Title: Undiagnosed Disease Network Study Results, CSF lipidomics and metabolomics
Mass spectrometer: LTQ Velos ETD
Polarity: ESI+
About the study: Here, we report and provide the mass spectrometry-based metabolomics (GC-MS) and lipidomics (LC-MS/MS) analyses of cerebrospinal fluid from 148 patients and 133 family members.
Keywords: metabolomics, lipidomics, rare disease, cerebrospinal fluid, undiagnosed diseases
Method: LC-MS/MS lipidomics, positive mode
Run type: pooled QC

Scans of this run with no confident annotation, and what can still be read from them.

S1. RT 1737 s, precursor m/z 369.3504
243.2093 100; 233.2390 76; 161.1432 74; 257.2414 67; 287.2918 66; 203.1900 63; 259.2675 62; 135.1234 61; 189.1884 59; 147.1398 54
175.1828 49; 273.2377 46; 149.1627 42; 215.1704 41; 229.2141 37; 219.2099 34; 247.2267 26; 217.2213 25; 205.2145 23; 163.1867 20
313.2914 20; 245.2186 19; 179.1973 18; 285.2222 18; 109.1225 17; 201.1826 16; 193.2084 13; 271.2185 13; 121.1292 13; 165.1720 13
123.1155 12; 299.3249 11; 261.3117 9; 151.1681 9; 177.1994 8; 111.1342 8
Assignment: Tentative composition C27H45+. A better scan would help confirm this. Much of the strong signal is not assigned to this ion.

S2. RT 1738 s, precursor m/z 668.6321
311.2942 100 C20H39O2+; 283.2617 75 C18H35O2+; 552.5690 13 C36H74NO2+ (C9H8 lost); 356.3326 13 C25H42N+; 234.9741 12; 165.0542 12; 492.0638 11; 233.8132 11; 241.1758 11; 464.9398 11
158.9588 11; 249.1214 10
Assignment: Lipid CE 18:1 (C45H78O2, [M+NH4]+); chains and positions are not fixed. A better scan would help confirm this. Confidence 0.92.

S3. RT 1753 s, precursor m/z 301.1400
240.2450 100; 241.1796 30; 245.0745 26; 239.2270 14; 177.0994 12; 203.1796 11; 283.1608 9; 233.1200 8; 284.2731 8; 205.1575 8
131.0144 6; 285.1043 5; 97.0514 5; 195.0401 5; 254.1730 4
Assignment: Composition C16H22NaO4+; not identified further. Another ion of the same compound would help confirm this.

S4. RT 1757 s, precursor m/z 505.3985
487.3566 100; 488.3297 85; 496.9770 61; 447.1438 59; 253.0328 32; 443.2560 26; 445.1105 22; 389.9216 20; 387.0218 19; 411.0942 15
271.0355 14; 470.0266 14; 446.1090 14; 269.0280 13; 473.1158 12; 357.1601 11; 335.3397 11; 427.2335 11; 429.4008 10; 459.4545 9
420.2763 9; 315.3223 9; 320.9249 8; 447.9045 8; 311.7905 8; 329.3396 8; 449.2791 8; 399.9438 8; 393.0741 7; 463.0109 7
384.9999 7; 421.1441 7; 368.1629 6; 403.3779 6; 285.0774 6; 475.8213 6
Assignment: Tentative composition C30H53N2O4+. A better scan would help confirm this. Much of the strong signal is not assigned to this ion.

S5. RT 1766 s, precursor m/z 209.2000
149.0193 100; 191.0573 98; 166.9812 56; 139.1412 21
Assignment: Tentative composition C13H25N2+. A better scan would help confirm this. Much of the strong signal is not assigned to this ion.

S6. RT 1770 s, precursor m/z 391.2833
149.0601 100 C9H9O2+; 280.1668 93; 279.1796 46; 150.0382 46; 167.0335 24 C8H7O4+; 168.0671 14; 262.1294 13; 260.9904 9; 375.2177 5; 374.4601 5
Assignment: Tentative composition C24H39O4+. Confidence 0.60.
Possible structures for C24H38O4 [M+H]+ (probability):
Bis(2-ethylhexyl) terephthalate, CCCCC(CC)COC(=O)c1ccc(C(=O)OCC(CC)CCCC)cc1 (36%)
bis(2-ethylhexyl) benzene-1,3-dicarboxylate, CCCCC(CC)COC(=O)c1cccc(C(=O)OCC(CC)CCCC)c1 (4%)
not listed (60%)

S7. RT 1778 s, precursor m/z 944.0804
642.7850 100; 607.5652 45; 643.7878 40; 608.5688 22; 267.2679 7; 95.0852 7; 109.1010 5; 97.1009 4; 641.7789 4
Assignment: By mass alone: 109.1010 C8H13+, 95.0852 C7H11+. No confident formula. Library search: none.

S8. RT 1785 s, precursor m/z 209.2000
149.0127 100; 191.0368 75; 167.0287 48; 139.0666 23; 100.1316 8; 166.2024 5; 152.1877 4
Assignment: Tentative composition C13H25N2+. A better scan would help confirm this. Much of the strong signal is not assigned to this ion.

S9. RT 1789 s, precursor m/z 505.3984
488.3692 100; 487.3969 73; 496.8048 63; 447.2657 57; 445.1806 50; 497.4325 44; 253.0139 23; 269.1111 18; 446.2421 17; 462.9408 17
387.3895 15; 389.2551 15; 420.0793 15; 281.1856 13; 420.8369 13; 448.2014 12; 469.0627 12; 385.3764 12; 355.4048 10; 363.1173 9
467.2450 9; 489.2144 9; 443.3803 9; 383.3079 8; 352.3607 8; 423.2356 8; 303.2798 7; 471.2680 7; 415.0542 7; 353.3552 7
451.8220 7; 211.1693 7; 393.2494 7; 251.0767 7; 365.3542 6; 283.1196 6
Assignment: Tentative composition C30H53N2O4+. A better scan would help confirm this.

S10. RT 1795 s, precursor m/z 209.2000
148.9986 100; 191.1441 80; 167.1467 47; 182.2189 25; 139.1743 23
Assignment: Tentative composition C13H25N2+. A better scan would help confirm this. Much of the strong signal is not assigned to this ion.

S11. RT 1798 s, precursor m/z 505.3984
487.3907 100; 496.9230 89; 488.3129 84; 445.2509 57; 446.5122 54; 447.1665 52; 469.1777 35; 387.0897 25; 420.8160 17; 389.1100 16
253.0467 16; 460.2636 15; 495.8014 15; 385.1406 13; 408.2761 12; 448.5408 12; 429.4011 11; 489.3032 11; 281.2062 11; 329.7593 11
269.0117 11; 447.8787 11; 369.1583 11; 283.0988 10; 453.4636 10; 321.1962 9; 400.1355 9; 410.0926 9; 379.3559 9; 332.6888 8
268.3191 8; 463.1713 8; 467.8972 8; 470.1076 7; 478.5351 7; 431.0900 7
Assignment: Tentative composition C30H53N2O4+. A better scan would help confirm this. Much of the strong signal is not assigned to this ion.

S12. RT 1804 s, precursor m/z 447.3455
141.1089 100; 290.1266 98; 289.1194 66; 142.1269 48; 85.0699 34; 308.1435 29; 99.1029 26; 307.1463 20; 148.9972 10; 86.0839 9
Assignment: Tentative composition C28H47O4+. A better scan would help confirm this. Much of the strong signal is not assigned to this ion.

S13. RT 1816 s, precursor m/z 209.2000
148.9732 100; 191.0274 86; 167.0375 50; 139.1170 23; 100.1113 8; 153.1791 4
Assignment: Reads as siloxane background ion. A better scan would help confirm this. Confidence 0.93.

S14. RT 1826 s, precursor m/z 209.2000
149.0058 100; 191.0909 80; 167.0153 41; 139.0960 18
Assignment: Reads as siloxane background ion. A better scan would help confirm this. Confidence 0.93.

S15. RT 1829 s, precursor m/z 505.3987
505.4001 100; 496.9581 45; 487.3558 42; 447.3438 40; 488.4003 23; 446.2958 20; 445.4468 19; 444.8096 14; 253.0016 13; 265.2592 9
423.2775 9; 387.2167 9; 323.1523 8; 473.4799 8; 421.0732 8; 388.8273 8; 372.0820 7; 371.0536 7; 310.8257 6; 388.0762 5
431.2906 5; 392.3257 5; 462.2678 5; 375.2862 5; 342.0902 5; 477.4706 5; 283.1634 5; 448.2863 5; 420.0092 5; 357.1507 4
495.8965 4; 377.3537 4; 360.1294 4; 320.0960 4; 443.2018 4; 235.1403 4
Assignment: Tentative composition C30H53N2O4+. A better scan would help confirm this.

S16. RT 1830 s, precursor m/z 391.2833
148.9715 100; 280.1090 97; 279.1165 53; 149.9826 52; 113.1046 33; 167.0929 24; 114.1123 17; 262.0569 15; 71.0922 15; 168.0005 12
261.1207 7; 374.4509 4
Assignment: Tentative composition C24H39O4+. A better scan would help confirm this. Much of the strong signal is not assigned to this ion.
